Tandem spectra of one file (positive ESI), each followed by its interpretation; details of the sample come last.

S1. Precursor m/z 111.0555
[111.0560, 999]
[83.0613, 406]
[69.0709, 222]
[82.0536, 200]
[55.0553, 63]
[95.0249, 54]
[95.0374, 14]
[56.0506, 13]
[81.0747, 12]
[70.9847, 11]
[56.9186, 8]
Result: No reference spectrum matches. No formula scored well. By mass alone: 83.0613 C4H7N2+, 55.0553 C4H7+. Observed at 4.6 min.

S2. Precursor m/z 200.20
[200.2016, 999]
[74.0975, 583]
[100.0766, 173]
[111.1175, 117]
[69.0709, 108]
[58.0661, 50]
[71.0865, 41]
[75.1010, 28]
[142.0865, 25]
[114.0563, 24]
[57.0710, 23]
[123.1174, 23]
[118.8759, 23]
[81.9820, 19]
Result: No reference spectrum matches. No formula scored well. By mass alone: 111.1175 C8H15+, 100.0766 C5H10NO+, 74.0975 C4H12N+, 71.0865 C5H11+, 69.0709 C5H9+, 58.0661 C3H8N+. Observed at 4.6 min.

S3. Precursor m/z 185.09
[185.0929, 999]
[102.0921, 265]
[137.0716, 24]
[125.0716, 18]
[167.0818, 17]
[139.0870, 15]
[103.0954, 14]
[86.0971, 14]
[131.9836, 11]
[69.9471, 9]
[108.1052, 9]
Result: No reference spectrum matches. No formula scored well. By mass alone: 102.0921 C5H12NO+, 86.0971 C5H12N+. Observed at 4.6 min.

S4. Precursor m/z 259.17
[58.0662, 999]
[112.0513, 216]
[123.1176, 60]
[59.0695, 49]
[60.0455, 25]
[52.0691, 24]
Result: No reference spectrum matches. No formula scored well. By mass alone: 123.1176 C9H15+, 58.0662 C3H8N+. Observed at 4.7 min.

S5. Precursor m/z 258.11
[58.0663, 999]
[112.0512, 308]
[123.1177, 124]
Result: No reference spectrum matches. No formula scored well. By mass alone: 123.1177 C9H15+. Observed at 4.7 min.

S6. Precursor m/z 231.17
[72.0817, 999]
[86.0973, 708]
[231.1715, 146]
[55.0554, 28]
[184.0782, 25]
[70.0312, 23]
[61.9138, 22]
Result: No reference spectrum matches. No formula scored well. By mass alone: 86.0973 C5H12N+, 72.0817 C4H10N+. Possible markers: 86.0973 (leucine or isoleucine immonium). Observed at 4.7 min.

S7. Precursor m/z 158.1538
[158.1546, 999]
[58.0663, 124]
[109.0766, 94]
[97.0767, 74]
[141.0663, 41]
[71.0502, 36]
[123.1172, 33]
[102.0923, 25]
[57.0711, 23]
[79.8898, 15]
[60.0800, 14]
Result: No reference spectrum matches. No formula scored well. By mass alone: 102.0923 C5H12NO+, 71.0502 C4H7O+. Observed at 4.7 min.

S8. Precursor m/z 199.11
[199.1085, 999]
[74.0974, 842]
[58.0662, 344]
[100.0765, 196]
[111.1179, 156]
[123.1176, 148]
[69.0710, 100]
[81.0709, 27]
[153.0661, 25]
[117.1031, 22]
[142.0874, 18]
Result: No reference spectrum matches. No formula scored well. By mass alone: 123.1176 C9H15+, 111.1179 C8H15+, 100.0765 C5H10NO+, 74.0974 C4H12N+, 58.0662 C3H8N+. Observed at 4.8 min.

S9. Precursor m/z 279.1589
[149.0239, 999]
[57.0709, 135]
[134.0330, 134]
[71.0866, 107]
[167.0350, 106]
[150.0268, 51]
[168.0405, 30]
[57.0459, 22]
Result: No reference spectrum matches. No formula scored well. By mass alone: 71.0866 C5H11+, 57.0709 C4H9+. Observed at 4.8 min.

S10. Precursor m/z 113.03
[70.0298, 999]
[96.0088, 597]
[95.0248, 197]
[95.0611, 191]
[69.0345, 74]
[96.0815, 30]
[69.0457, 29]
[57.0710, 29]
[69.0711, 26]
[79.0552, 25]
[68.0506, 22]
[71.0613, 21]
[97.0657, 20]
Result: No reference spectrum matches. No formula scored well. Observed at 4.8 min.

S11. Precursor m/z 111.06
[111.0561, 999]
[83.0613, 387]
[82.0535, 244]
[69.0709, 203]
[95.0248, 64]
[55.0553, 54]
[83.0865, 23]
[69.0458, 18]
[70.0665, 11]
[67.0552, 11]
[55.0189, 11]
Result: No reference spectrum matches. No formula scored well. Observed at 4.9 min.

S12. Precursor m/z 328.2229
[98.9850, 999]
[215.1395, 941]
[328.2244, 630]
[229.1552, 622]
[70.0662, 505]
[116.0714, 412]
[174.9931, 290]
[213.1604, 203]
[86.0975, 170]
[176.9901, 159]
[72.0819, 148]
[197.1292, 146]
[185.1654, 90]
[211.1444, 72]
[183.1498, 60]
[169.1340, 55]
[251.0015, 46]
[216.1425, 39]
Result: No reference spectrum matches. No formula scored well. By mass alone: 116.0714 C5H10NO2+, 86.0975 C5H12N+, 72.0819 C4H10N+, 70.0662 C4H8N+. Possible markers: 86.0975 (leucine or isoleucine immonium), 70.0662 (proline immonium). Observed at 4.9 min.

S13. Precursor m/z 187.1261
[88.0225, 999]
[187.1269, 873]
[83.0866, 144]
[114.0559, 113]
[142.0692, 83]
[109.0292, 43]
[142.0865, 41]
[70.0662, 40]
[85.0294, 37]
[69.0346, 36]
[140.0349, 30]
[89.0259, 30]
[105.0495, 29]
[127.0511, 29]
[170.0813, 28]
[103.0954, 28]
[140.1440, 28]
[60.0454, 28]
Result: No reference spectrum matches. No formula scored well. By mass alone: 83.0866 C6H11+. Observed at 5.0 min.

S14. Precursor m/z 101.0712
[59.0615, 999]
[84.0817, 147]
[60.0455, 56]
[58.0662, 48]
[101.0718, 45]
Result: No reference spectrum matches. No formula scored well. By mass alone: 60.0455 C2H6NO+, 59.0615 C2H7N2+. Observed at 5.1 min.

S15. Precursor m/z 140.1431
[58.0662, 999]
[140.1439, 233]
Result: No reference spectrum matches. No formula scored well. By mass alone: 58.0662 C3H8N+. Observed at 5.2 min.

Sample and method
Acquired on: Q Exactive
Preparation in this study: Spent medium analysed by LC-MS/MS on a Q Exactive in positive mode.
Run type: medium control
Method: Q Exactive, positive mode, LC-MS/MS
Material: spent medium
Treatment: no bacteria (control)
Dataset: Avena isolates exudates uptake
